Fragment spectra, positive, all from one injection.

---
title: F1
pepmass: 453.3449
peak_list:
  100.1141: 12
  209.1644: 15  # C12H21N2O+
  210.1681: 2
  211.1668: 2
  211.8231: 2
  223.9582: 2
  227.1768: 100  # C12H23N2O2+
  228.1775: 13
  230.1827: 2
  249.1581: 3
  310.1527: 3
Annotation: Tentative composition C24H45N4O4+. Confidence 0.74. RT = 76 s

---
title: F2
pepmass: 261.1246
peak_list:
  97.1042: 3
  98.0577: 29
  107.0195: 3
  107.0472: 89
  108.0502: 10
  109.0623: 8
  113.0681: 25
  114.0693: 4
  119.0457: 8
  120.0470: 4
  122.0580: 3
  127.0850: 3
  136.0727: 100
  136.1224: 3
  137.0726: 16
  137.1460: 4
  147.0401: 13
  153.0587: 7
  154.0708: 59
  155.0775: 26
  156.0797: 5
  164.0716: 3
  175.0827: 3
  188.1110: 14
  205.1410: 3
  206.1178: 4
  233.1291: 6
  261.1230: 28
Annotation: The ion is C14H17N2O3+. A better scan would help confirm this. Much of the strong signal is not assigned to this ion. RT = 86 s

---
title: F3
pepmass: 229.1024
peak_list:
  119.9717: 6
  125.0719: 64  # C6H9N2O+ (loss of C4H8OS)
  130.0661: 24  # C9H8N+ (loss of CH9NO2S)
  143.0739: 27  # C10H9N+•
  153.0606: 7
  153.1042: 6
  154.0620: 5
  154.1071: 8
  156.0768: 5
  157.0883: 12
  158.0980: 38
  168.0770: 9
  181.0982: 100  # C9H13N2O2+ (loss of CH4S)
  182.0952: 18
  186.9374: 10
  188.0720: 5
  214.0882: 7
  227.1739: 10
Annotation: [M+H]+ of C10H16N2O2S; a weak lead is cyclo(methionylpropyl), CSCCC1NC(=O)C2CCCN2C1=O or something close to it. Likely class: Carboxylic acids and derivatives. Confidence 0.61. RT = 113 s.
Candidates for C10H16N2O2S [M+H]+, with the chance of each: cyclo(methionylpropyl), CSCCC1NC(=O)C2CCCN2C1=O 0.61 | something else 0.39

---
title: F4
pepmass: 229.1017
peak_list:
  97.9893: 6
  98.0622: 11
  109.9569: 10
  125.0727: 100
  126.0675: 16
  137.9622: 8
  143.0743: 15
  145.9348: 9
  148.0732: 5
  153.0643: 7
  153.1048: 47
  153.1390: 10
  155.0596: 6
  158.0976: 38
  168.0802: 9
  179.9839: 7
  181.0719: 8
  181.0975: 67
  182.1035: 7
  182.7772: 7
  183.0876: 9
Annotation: The ion is C10H17N2O2S+. A better scan would help confirm this. RT = 118 s

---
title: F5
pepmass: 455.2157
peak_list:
  110.0986: 15
  125.0744: 7
  149.1317: 12  # C11H17+
  152.0830: 14
  195.0779: 9  # C9H11N2O3+
  199.0663: 9
  207.0551: 10  # C13H7N2O+
  209.0974: 8  # C15H13O+
  213.0827: 9  # C4H13N4O6+
  215.1405: 100  # C10H19N2O3+
  216.1429: 30
  223.0789: 11
  225.1049: 8
  234.1116: 5  # C13H16NO3+
  241.0862: 17  # C15H13O3+
  263.8857: 11
  292.1837: 8
  385.0071: 8
  408.2217: 14
  428.2599: 7
Annotation: C20H31N4O8+; most likely C20H30N4O8 as [M+H]+. No structure assigned. A better scan would help confirm this. Confidence 0.73. RT = 134 s.
Candidates for C20H30N4O8 [M+H]+, with the chance of each: CC(C)C(NC(=O)C1CCCN1C(=O)C(CCC(=O)O)NC(=O)C1CCC(=O)N1)C(=O)O (in silico) 0.16 | something else 0.84

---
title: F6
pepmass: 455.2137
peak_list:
  102.0561: 10  # C4H8NO2+
  162.0191: 5
  167.0800: 2
  169.1413: 8
  181.1110: 4
  191.1142: 4
  195.0793: 7
  209.0918: 5  # C10H13N2O3+
  213.0902: 10  # C14H13O2+
  213.8210: 3
  214.0881: 6  # C13H12NO2+
  215.1417: 100
  215.1804: 3
  216.1437: 15
  217.1558: 2
  227.1027: 3
  229.0944: 2
  230.1042: 3
  241.0820: 6  # C10H13N2O5+
  267.0475: 4
  277.1100: 3
  278.1353: 2
  284.0526: 3
  291.0480: 3
  292.1221: 5
  303.0693: 2
  366.2252: 4
  373.2223: 2
Annotation: C20H31N4O8+; most likely C20H30N4O8 as [M+H]+. No structure assigned. Likely class: Polypeptides. A better scan would help confirm this. Confidence 0.92. RT = 137 s.
Candidates for C20H30N4O8 [M+H]+, with the chance of each: CC(C)C(NC(=O)C1CCCN1C(=O)C(CCC(=O)O)NC(=O)C1CCC(=O)N1)C(=O)O (in silico) 0.20 | something else 0.80

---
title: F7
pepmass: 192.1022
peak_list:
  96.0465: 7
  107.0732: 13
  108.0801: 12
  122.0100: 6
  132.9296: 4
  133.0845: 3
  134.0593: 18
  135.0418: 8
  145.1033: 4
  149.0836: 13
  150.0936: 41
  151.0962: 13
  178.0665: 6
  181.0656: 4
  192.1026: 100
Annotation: The ion is C11H14NO2+. A better scan would help confirm this. RT = 143 s

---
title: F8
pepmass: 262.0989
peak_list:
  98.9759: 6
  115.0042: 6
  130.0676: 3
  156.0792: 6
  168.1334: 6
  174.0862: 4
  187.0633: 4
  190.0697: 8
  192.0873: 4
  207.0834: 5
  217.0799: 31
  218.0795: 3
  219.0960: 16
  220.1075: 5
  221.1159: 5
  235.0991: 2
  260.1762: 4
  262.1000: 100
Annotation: Tentative composition C16H12N3O+. A better scan would help confirm this. RT = 177 s

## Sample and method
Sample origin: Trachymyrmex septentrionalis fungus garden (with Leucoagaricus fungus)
Acquired on: maXis
Study design: Fungus gardens of the ant Trachymyrmex septentrionalis were collected from colonies at several sites and extracted with dichloromethane-methanol. The study is a survey of fungus garden chemistry by LC-MS/MS, with solvent blanks and standard mixes as controls.
Health: healthy
Setting: North Carolina (colony collection site)
Material: fungus garden
Method: UPLC C18 reversed phase, maXis Q-TOF, ESI positive
Latitude and longitude as deposited: 34.58 N, 78.45 W
Extract: dichloromethane-methanol 2:1
Study: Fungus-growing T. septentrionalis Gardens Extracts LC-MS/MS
Tags: Trachymyrmex septentrionalis
